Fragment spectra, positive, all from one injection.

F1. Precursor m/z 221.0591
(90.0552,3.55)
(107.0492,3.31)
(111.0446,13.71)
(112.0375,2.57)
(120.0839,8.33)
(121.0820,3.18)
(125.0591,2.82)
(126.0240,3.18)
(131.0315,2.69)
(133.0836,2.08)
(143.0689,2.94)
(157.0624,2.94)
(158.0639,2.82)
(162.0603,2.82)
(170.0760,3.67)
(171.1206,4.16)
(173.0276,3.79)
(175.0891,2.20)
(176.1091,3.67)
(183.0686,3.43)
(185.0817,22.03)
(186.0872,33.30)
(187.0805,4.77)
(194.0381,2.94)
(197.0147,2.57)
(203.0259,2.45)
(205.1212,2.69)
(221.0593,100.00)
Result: Ion formula C10H10ClN4+; adduct and structure open. This scan alone may not settle the call. Elutes at 38 s.

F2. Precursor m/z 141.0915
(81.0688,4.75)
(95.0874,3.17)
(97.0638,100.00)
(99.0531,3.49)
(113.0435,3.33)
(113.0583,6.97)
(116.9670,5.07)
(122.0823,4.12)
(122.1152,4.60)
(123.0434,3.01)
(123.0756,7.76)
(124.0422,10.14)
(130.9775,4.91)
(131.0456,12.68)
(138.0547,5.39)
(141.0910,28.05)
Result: Ion formula C8H13O2+; adduct and structure open. This scan alone may not settle the call. Elutes at 39 s.

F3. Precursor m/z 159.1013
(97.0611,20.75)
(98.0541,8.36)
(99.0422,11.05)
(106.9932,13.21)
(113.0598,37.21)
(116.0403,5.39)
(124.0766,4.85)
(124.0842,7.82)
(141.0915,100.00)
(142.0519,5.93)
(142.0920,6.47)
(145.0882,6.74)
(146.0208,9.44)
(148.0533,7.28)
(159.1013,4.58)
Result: Likely formula C8H14O3 ([M+H]+, ion C8H15O3+). This scan alone may not settle the call. Elutes at 39 s.
Peak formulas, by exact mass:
m/z 159.1013 C8H15O3+ (precursor)
m/z 141.0915 C8H13O2+ (loss of H2O)
m/z 113.0598 C6H9O2+ (loss of C2H6O)

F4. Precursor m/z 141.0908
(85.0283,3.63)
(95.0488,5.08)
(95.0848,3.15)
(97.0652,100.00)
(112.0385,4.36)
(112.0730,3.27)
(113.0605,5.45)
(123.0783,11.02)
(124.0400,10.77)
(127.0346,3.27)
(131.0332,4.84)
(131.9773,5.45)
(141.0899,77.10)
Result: Ion formula C8H13O2+; adduct and structure open. This scan alone may not settle the call. Elutes at 39 s.
Peak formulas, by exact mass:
m/z 141.0899 C8H13O2+ (precursor)
m/z 113.0605 C6H9O2+ (loss of C2H4)
m/z 97.0652 C6H9O+ (loss of C2H4O)
m/z 95.0488 C6H7O+ (loss of C2H6O)

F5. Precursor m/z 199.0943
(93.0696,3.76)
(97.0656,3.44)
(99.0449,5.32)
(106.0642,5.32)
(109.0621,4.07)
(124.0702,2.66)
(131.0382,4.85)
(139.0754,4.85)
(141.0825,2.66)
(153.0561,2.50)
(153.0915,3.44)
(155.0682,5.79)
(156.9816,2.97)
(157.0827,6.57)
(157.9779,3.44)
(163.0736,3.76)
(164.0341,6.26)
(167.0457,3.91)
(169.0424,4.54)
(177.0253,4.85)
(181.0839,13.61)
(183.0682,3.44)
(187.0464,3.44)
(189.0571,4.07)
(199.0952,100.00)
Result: Best ion formula, uncertain: C8H16NaO4+. This scan alone may not settle the call. Elutes at 39 s.

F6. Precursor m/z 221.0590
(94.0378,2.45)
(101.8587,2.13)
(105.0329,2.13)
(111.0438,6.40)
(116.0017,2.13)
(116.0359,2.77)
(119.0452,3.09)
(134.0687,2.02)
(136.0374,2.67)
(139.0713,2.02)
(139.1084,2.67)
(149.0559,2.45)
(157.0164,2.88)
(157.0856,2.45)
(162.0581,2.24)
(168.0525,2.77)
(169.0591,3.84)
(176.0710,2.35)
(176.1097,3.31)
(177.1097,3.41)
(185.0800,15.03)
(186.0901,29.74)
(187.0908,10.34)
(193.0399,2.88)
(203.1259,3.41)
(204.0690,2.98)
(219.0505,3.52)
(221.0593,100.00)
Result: Ion formula C10H10ClN4+; adduct and structure open. This scan alone may not settle the call. Elutes at 40 s.

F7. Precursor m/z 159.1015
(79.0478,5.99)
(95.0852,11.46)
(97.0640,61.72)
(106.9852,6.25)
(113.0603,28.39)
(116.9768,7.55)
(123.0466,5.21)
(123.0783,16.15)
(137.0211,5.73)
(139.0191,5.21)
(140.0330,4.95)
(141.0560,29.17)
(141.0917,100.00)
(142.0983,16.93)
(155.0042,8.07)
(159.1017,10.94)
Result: Likely formula C8H14O3 ([M+H]+, ion C8H15O3+). This scan alone may not settle the call. Elutes at 40 s.
Peak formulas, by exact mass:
m/z 159.1017 C8H15O3+ (precursor)
m/z 141.0917 C8H13O2+ (loss of H2O)
m/z 113.0603 C6H9O2+ (loss of C2H6O)
m/z 97.0640 C6H9O+ (loss of C2H6O2)
m/z 95.0852 C7H11+ (loss of CH2O2 + H2O)

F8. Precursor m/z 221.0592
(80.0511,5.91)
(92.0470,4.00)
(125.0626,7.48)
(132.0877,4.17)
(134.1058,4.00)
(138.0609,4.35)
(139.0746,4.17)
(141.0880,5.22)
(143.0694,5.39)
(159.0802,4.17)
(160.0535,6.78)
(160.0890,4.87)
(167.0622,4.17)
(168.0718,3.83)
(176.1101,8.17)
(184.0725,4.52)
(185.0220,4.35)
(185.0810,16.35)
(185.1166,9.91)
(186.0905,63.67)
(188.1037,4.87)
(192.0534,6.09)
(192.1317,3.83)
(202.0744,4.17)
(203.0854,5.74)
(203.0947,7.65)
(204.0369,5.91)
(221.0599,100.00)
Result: Likely formula C10H9ClN4 ([M+H]+, ion C10H10ClN4+). This scan alone may not settle the call. Elutes at 40 s.
Peak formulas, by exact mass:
m/z 221.0599 C10H10ClN4+ (precursor)
m/z 186.0905 C10H10N4+•

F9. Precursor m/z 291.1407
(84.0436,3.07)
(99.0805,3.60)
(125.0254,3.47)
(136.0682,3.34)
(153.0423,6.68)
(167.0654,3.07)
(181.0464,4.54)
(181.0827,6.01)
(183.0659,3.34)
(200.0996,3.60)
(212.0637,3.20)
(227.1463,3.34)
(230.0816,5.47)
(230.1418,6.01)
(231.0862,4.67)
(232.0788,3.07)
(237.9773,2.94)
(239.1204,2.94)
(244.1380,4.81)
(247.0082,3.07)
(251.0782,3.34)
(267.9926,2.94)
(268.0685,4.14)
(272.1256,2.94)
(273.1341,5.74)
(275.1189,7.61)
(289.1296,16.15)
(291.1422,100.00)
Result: By mass alone: 99.0805 C6H11O+. Elutes at 40 s.

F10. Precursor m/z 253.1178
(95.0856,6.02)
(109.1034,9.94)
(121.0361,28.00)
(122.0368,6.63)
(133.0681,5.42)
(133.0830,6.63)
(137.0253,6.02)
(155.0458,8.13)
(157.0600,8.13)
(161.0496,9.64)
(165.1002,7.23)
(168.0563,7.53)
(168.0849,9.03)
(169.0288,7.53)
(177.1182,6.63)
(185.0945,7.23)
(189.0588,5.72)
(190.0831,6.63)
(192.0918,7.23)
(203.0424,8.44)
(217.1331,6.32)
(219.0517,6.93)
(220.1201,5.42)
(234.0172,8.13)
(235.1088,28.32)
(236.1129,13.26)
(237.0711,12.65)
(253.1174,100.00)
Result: Best ion formula, uncertain: C12H17N2O4+. This scan alone may not settle the call. Elutes at 41 s.

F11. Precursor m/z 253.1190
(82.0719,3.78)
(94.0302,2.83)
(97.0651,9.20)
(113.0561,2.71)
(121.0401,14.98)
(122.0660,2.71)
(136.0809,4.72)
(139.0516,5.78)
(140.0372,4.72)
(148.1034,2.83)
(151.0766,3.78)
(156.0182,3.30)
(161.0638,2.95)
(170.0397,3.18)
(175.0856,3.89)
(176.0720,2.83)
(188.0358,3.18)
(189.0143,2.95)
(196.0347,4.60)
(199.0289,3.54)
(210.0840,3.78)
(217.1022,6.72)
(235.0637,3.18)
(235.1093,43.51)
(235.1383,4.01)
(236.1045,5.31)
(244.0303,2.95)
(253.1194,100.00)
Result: Best ion formula, uncertain: C12H17N2O4+. This scan alone may not settle the call. Elutes at 43 s.

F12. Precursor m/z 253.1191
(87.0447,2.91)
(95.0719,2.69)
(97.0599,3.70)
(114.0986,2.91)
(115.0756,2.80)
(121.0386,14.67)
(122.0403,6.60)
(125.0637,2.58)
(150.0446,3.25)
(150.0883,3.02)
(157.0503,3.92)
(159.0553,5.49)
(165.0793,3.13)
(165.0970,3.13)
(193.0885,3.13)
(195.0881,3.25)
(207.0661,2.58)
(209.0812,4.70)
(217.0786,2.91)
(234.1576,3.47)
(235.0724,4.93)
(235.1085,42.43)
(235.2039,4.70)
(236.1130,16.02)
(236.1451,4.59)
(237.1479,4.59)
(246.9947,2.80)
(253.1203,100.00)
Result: Neutral losses: H2O to 235.1085. By mass alone: 115.0756 C6H11O2+, 87.0447 C4H7O2+. Elutes at 44 s.

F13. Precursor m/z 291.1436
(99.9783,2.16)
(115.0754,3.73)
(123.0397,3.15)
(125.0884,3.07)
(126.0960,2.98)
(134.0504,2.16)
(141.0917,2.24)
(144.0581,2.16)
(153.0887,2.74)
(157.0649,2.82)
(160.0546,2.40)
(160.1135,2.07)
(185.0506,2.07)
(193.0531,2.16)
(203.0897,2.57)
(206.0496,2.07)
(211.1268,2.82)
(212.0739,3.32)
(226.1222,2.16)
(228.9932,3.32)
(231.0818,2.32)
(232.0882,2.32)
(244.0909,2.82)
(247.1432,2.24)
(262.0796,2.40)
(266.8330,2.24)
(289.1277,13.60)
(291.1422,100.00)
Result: By mass alone: 141.0917 C8H13O2+, 115.0754 C6H11O2+. Elutes at 44 s.

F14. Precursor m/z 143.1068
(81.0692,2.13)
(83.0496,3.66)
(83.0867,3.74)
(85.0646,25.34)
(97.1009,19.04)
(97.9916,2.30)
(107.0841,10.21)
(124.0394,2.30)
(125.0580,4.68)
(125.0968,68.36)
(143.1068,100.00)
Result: Likely formula C8H14O2 ([M+H]+, ion C8H15O2+). Elutes at 49 s.
Peak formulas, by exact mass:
m/z 143.1068 C8H15O2+ (precursor)
m/z 125.0968 C8H13O+ (loss of H2O)
m/z 97.1009 C7H13+ (loss of CH2O2)
m/z 85.0646 C5H9O+ (loss of C3H6O)
m/z 83.0496 C5H7O+ (loss of C3H8O)

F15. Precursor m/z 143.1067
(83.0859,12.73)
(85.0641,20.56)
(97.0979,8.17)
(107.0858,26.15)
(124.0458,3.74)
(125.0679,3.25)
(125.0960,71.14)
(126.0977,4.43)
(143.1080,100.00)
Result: Likely formula C8H14O2 ([M+H]+, ion C8H15O2+). This scan alone may not settle the call. Elutes at 50 s.
Peak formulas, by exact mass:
m/z 143.1080 C8H15O2+ (precursor)
m/z 125.0960 C8H13O+ (loss of H2O)
m/z 107.0858 C8H11+ (loss of 2 H2O)
m/z 85.0641 C5H9O+ (loss of C3H6O)
m/z 83.0859 C6H11+ (loss of C2H4O2)

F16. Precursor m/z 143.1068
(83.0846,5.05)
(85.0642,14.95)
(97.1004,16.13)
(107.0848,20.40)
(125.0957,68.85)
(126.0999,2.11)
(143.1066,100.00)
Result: Likely formula C8H14O2 ([M+H]+, ion C8H15O2+). This scan alone may not settle the call. Elutes at 51 s.
Candidates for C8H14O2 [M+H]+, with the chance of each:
0.09 gamma-Octanolactone, CCCCC1CCC(=O)O1
0.04 3,6-Octanedione, CCC(=O)CCC(=O)CC
0.03 6-methylheptane-2,5-dione, CC(=O)CCC(=O)C(C)C
0.03 3-methylheptane-2,6-dione, CC(=O)CCC(C)C(C)=O
0.03 2,5-Octanedione, CCCC(=O)CCC(C)=O
0.78 something else
Peak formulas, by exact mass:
m/z 143.1066 C8H15O2+ (precursor)
m/z 125.0957 C8H13O+ (loss of H2O)
m/z 107.0848 C8H11+ (loss of 2 H2O)
m/z 97.1004 C7H13+ (loss of CH2O2)
m/z 85.0642 C5H9O+ (loss of C3H6O)

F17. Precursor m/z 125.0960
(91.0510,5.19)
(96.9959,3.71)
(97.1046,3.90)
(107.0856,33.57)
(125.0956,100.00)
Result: Likely formula C8H12O ([M+H]+, ion C8H13O+). Elutes at 52 s.
Candidates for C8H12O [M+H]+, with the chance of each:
0.14 1-(1-methylcyclopent-3-en-1-yl)ethanone, CC(=O)C1(C)CC=CC1
0.05 3,5,5-trimethyl-2-cyclopenten-1-one, CC1=CC(=O)C(C)(C)C1
0.04 3,4,4-Trimethyl-2-cyclopenten-1-one, CC1=CC(=O)CC1(C)C
0.77 something else
Peak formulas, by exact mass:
m/z 125.0956 C8H13O+ (precursor)
m/z 107.0856 C8H11+ (loss of H2O)

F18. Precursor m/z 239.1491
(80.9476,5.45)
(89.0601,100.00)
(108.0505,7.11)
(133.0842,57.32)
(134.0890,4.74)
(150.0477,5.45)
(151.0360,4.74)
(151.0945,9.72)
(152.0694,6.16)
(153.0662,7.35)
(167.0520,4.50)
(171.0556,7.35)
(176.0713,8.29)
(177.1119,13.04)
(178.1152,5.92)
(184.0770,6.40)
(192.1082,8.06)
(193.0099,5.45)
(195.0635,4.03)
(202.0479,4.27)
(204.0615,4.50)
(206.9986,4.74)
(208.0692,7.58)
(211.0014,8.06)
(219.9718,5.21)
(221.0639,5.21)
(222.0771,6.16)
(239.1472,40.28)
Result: [M+H]+ of C10H22O6; a weak lead is pentaethylene glycol, OCCOCCOCCOCCOCCO or something close to it. Elutes at 52 s.
Candidates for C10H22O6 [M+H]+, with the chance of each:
0.43 pentaethylene glycol, OCCOCCOCCOCCOCCO
0.57 something else
Peak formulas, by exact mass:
m/z 239.1472 C10H23O6+ (precursor)
m/z 89.0601 C4H9O2+

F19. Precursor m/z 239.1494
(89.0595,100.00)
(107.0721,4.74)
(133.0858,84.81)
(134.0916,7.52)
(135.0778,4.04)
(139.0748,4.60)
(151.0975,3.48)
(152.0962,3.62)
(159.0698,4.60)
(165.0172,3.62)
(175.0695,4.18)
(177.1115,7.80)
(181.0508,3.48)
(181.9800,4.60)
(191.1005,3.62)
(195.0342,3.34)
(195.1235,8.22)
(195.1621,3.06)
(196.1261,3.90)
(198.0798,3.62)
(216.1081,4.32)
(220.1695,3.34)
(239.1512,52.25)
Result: Candidate ion formulas, none certain: C10H23O6+ 0.68. If right, neutral C10H22O6, [M+H]+. Assuming C10H23O6+: fragment formulas: 195.1235 C8H19O5+, 139.0748 C8H11O2+, 89.0595 C4H9O2+. Elutes at 52 s.
